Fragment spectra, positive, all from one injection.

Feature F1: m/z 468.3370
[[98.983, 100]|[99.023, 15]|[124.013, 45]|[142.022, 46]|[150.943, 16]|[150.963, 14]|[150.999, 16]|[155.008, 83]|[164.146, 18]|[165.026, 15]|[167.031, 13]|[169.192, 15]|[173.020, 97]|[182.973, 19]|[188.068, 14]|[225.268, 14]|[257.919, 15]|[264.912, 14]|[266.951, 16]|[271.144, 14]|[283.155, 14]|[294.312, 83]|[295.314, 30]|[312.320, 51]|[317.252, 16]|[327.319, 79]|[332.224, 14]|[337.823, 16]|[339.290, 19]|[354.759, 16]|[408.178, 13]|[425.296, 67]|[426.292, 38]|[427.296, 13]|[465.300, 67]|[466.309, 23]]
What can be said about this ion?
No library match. No formula scored well. Precursor loses C3H6 to 426.292, C2H8NO4P to 327.319. Observed at 6.9 min.

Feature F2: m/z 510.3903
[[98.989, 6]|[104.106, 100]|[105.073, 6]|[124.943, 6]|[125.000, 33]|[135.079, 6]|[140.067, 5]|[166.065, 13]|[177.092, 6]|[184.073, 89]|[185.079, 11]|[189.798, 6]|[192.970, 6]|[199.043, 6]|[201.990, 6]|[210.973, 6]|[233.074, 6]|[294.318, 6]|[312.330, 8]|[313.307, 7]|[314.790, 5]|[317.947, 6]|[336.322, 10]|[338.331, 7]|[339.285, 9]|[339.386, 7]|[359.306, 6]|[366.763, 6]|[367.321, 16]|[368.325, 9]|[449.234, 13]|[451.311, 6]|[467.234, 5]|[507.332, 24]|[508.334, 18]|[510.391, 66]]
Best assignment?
Tentatively the lipid LPC O-18:0 (C26H56NO6P, [M+H]+). Confidence 0.61. Observed at 7.0 min.
Assigned peaks: 510.391 precursor | 367.321 C23H43O3+ | 184.073 C5H15NO4P+ | 135.079 C9H11O+ | 125.000 C2H6O4P+ | 104.106 C5H14NO+

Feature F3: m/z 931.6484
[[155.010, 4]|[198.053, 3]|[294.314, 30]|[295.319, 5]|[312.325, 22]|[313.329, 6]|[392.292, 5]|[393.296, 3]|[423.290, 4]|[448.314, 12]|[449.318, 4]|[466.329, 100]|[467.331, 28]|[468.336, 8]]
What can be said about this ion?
Tentative composition C46H97N2O12P2+. Confidence 0.80. Observed at 7.1 min.
Assigned peaks: 312.325 C20H42NO+ | 294.314 C20H40N+ | 155.010 C3H8O5P+

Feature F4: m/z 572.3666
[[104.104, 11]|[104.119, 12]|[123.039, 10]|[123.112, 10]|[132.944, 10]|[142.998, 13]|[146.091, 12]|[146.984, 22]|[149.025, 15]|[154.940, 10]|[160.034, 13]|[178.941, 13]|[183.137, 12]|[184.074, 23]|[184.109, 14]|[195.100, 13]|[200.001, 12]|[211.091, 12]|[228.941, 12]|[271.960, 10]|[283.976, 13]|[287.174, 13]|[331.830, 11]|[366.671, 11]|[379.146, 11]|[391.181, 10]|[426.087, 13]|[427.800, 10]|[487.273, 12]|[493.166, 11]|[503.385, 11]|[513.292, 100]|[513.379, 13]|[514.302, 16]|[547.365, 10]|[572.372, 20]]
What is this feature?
Composition C28H56NNaO7P+; not identified further. This scan alone may not settle the call. Observed at 7.1 min.

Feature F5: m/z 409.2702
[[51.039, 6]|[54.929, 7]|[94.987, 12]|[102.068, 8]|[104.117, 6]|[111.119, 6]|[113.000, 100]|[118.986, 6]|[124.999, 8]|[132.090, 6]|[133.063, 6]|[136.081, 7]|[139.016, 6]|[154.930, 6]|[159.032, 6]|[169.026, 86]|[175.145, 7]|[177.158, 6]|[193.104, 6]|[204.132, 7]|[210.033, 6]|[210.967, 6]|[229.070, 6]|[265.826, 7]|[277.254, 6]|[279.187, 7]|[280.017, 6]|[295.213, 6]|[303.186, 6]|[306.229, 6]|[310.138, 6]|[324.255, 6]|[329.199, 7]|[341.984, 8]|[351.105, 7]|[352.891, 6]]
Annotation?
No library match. No formula scored well. Small ions: 104.117 C4H14N3+. Observed at 7.2 min.

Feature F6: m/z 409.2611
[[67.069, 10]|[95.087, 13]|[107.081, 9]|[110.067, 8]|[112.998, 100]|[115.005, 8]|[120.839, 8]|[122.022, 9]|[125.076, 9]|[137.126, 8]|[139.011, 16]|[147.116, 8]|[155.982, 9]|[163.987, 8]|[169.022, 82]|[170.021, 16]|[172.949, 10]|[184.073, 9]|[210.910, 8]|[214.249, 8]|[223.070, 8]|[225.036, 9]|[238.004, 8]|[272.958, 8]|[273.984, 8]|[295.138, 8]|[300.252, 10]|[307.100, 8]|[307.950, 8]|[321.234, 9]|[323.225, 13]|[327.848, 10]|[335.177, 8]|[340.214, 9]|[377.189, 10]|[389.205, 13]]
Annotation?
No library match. No formula scored well. Small ions: 147.116 C11H15+, 107.081 C3H11N2O2+. Observed at 7.2 min.

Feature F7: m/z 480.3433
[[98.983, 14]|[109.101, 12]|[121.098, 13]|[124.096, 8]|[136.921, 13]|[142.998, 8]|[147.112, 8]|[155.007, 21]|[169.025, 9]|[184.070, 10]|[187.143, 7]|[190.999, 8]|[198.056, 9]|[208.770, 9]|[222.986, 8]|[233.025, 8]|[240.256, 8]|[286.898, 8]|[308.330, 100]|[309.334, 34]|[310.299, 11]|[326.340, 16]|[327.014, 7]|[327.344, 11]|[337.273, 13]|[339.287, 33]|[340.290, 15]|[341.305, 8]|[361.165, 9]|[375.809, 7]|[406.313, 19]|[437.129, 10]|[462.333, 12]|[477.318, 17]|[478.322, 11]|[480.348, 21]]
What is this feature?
Tentative composition C24H51NO6P+. Observed at 7.4 min.

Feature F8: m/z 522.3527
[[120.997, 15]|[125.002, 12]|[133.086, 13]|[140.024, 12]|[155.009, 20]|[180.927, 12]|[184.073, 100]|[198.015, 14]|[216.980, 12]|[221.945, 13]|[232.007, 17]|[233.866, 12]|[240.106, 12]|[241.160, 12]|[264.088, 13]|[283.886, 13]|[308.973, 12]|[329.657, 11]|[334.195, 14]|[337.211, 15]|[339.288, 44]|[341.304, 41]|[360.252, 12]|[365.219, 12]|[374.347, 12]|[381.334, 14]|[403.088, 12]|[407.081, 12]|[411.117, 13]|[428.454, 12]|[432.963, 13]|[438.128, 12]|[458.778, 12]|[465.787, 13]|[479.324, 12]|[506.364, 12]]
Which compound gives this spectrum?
Tentative composition C26H53NO7P+. This scan alone may not settle the call. Observed at 7.4 min.

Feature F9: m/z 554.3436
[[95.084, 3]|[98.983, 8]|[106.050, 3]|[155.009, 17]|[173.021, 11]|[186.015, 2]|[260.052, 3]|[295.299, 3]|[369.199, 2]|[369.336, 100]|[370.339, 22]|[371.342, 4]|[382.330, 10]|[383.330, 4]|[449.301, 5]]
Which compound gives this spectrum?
Probably LPS 20:0, C26H52NO9P, as [M+H]+. Confidence 0.76. Observed at 7.5 min.
Assigned peaks: 449.301 C23H46O6P+ | 382.330 C23H44NO3+ | 369.336 C23H45O3+ | 173.021 C3H10O6P+ | 98.983 H4O4P+

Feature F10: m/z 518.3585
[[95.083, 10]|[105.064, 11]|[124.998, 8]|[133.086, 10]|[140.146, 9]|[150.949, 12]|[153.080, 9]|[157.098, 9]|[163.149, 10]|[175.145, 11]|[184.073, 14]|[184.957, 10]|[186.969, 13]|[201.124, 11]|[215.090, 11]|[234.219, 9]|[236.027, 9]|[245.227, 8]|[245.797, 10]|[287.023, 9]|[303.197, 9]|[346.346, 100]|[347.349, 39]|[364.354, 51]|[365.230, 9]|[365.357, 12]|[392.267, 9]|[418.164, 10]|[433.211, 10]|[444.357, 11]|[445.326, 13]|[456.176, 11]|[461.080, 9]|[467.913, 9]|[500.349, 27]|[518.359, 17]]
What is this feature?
Composition C27H53NO6P+; not identified further. This scan alone may not settle the call. Observed at 7.5 min.

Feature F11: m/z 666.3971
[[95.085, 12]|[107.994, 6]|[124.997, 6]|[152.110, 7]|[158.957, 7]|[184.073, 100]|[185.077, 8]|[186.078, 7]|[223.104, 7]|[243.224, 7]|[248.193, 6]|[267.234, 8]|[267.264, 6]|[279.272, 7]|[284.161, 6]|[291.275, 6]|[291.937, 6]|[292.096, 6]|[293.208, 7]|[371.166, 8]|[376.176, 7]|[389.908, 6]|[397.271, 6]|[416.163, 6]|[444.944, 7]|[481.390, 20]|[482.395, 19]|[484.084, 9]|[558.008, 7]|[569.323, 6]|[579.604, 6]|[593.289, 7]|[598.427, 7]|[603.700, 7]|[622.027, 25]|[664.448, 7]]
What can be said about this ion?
Probably PC 24:2;O3, C32H60NO11P, as [M+H]+. Confidence 0.78. Observed at 7.9 min.
Assigned peaks: 569.323 C30H50O8P+ loss of C2H11NO3 | 482.395 C25H57NO5P+ | 481.390 C29H53O5+ | 397.271 C19H42O6P+ | 292.096 C18H14NO3+ | 284.161 C11H27NO5P+ | 184.073 C5H15NO4P+ | 95.085 C7H11+

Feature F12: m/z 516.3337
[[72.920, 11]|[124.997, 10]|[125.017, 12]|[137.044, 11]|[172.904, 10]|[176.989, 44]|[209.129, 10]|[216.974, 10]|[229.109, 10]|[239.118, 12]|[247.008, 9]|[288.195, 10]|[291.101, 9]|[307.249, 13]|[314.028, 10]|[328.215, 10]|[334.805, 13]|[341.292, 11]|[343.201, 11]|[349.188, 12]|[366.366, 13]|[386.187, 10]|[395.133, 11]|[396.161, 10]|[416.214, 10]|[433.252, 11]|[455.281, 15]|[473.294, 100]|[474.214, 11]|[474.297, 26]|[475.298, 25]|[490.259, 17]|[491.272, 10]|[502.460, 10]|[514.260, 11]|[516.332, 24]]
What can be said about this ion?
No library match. Candidate ion formulas, none certain: C27H50NO6S+, score 0.24. Observed at 7.9 min.

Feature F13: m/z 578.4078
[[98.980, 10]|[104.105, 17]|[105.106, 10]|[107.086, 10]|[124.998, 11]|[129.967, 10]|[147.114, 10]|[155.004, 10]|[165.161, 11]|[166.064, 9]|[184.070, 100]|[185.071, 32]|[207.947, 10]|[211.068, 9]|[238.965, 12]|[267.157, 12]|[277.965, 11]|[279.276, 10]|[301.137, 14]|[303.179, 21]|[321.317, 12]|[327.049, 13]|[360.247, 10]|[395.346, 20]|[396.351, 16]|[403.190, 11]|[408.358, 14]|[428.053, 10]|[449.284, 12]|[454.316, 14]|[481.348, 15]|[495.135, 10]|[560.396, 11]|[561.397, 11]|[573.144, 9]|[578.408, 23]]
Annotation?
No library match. No formula scored well. Precursor loses H2O to 560.396. Small ions: 107.086 C8H11+. Observed at 8.0 min.

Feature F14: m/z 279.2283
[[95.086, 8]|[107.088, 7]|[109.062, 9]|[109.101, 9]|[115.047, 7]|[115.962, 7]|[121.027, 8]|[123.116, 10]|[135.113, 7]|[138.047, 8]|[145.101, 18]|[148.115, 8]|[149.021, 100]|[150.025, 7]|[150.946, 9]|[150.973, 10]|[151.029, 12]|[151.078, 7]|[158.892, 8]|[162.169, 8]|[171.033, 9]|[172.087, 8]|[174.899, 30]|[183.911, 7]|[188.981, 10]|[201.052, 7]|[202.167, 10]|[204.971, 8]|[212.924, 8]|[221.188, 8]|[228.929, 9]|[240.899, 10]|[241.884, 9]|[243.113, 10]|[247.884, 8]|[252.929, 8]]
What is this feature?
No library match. No formula scored well. Small ions: 135.113 C5H15N2O2+. Observed at 8.0 min.

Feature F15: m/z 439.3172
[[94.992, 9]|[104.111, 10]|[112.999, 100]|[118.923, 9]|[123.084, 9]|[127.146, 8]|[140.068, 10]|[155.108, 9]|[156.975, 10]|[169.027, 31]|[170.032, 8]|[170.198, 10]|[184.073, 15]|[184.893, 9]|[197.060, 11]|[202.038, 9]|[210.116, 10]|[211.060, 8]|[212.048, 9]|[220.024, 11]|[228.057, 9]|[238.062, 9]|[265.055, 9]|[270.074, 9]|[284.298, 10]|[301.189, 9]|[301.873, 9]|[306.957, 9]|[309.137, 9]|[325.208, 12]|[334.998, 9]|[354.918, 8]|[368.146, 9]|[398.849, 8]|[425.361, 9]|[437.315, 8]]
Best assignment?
Tentative composition C22H48O6P+. Confidence 0.54. Observed at 8.3 min.
Assigned peaks: 112.999 CH6O4P+
Structure candidates for C22H47O6P [M+H]+, most likely first: mLPA(O-18:0), CCCCCCCCCCCCCCCCCCOCC(O)COP(=O)(O)OC: 0.23 | CCCCCCCCCCCCCCCCOCC(COCC)OP(=O)(O)OC: 0.11 | other: 0.66

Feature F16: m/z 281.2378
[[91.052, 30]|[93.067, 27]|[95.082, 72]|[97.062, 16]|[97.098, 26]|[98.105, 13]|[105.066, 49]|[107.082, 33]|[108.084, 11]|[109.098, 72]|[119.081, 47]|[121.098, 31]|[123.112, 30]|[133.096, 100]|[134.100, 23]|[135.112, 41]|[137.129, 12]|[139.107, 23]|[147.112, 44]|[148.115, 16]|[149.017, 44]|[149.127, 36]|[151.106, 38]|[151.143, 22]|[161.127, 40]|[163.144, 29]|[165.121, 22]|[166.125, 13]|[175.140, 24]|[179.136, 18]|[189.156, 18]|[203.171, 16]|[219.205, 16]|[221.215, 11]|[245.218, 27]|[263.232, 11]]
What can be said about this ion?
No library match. No formula scored well. Precursor loses 2 H2O to 245.218. Observed at 8.7 min.

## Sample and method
Source: Homo sapiens
Mass spectrometer: maXis
Material: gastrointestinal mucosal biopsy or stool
Method: organic extract, maXis
Project: Human dataset
